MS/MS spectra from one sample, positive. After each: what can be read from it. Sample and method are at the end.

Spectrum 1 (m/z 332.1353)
strong (>30%): 149.024 [C8H5O3+ (C6H17NO5 lost)] 297.098 [C14H17O7+ (H2O + NH3 lost)] 223.060 [C11H11O5+ (C3H11NO3 lost)]
medium (5-30%): 251.091 [C13H15O5+ (CH7NO3 lost)] 279.123 279.087 [C14H15O6+ (2 H2O + NH3 lost)] 297.133 315.107 [C14H19O8+ (NH3 lost)] 269.102 [C13H17O6+ (CH5NO2 lost)] 205.086 [C12H13O3+ (C2H9NO5 lost)]
Assignment: Ion C14H22NO8+, likely [M+NH4]+ of C14H18O8; structure open. This scan alone may not settle the call. tR 175 s.

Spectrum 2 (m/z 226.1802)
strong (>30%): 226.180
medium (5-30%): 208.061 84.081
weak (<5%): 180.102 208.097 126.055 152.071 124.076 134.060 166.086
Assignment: Best ion formula, uncertain: C13H24NO2+. tR 157 s.

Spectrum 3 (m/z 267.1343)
strong (>30%): 267.135 [precursor] 250.108 [C13H16NO4+ (NH3 lost)] 231.150 249.125 [C13H17N2O3+ (H2O lost)] 249.159
medium (5-30%): 223.144 [C12H19N2O2+ (CO2 lost)] 204.102 [C12H14NO2+ (CH5NO2 lost)] 205.134 [C12H17N2O+ (CH2O3 lost)] 232.098 [C13H14NO3+ (H2O + NH3 lost)] 222.113 [C12H16NO3+ (CH3NO lost)]
Assignment: Best ion formula, uncertain: C13H19N2O4+. This scan alone may not settle the call. tR 159 s.

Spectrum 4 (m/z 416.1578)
strong (>30%): 381.118 [C18H21O9+ (H2O + NH3 lost)] 335.113 [C17H19O7+ (CH7NO3 lost)] 363.107 [C18H19O8+ (2 H2O + NH3 lost)] 317.103 [C17H17O6+ (CH9NO4 lost)] 345.098 [C18H17O7+ (H9NO3 lost)] 399.129 [C18H23O10+ (NH3 lost)] 353.122 363.145
medium (5-30%): 271.097 [C16H15O4+ (C2H11NO6 lost)] 299.092 [C17H15O5+ (CH11NO5 lost)]
Assignment: Ion C18H26NO10+, likely [M+NH4]+ of C18H22O10; structure open. This scan alone may not settle the call. tR 166 s.

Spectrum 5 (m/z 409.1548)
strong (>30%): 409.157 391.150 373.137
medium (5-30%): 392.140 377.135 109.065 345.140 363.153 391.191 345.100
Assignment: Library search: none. No confident formula. Mass differences fit CH2O2 + H2O to 345.140. tR 172 s.

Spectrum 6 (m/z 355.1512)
strong (>30%): 337.139 [C16H21N2O6+ (H2O lost)] 338.123 [C16H20NO7+ (NH3 lost)] 319.124 320.114 [C16H18NO6+ (H2O + NH3 lost)] 291.126 159.081 [C11H11O+ (C5H12N2O6 lost)] 273.113 173.097 [C12H13O+ (C4H10N2O6 lost)] 245.118 [C15H17O3+ (CH6N2O4 lost)] 292.119 [C15H18NO5+ (CH5NO2 lost)]
Assignment: Best ion formula, uncertain: C16H23N2O7+. This ion alone may not settle the call. tR 165 s.

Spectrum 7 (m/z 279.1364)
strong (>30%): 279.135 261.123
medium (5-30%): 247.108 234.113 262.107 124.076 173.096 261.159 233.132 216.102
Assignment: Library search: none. No confident formula. Mass differences fit CH2O2 to 233.132. tR 171 s.

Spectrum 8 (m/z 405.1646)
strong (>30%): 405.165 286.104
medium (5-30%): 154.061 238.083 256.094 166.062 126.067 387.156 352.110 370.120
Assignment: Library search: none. No confident formula. Fragments with one fitting formula: 154.061 C6H8N3O2+. tR 161 s.

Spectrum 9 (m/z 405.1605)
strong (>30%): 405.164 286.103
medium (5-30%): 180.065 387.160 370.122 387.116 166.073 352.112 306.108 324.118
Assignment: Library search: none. No confident formula. tR 162 s.

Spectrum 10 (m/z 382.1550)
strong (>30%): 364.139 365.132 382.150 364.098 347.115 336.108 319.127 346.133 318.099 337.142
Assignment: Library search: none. No confident formula. tR 158 s.

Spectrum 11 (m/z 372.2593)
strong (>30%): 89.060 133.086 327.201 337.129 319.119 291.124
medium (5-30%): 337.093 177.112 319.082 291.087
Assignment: Best ion formula, uncertain: C16H38NO8+. This scan alone may not settle the call. tR 170 s.

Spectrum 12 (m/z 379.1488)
strong (>30%): 379.147 [precursor] 361.139 [C19H19F2N2O3+ (H2O lost)]
medium (5-30%): 315.128 110.061 343.126 [C19H17F2N2O2+ (2 H2O lost)] 361.100 361.176 301.116 [C17H15F2N2O+ (C2H6O3 lost)] 333.142 [C18H19F2N2O2+ (CH2O2 lost)] 152.071 [C8H10NO2+]
Assignment: Best ion formula, uncertain: C19H21F2N2O4+. This scan alone may not settle the call. tR 169 s.

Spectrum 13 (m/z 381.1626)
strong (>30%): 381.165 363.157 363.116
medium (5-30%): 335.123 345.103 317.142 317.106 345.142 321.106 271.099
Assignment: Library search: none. No confident formula. Mass differences fit 2 H2O to 345.142, C2H6O to 335.123. tR 167 s.

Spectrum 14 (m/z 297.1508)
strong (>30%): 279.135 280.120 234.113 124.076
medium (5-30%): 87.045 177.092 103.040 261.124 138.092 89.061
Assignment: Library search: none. No confident formula. Fragments with one fitting formula: 103.040 C4H7O3+, 89.061 C4H9O2+, 87.045 C4H7O2+. Possible markers: 89.061 (polyethylene glycol unit). tR 165 s.

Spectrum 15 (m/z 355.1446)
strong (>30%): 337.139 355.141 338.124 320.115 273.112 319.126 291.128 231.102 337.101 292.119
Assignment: Reads as calcium adduct ion (CaC13H31O6S+). tR 167 s.

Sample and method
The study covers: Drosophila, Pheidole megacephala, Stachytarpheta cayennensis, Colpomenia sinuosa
Instrument: Q Exactive
Material: seawater dissolved organic matter
Latitude and longitude as deposited: 21.64 N, 158.07 W
Method: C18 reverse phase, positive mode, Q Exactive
Extract: methanol (100%)
Study: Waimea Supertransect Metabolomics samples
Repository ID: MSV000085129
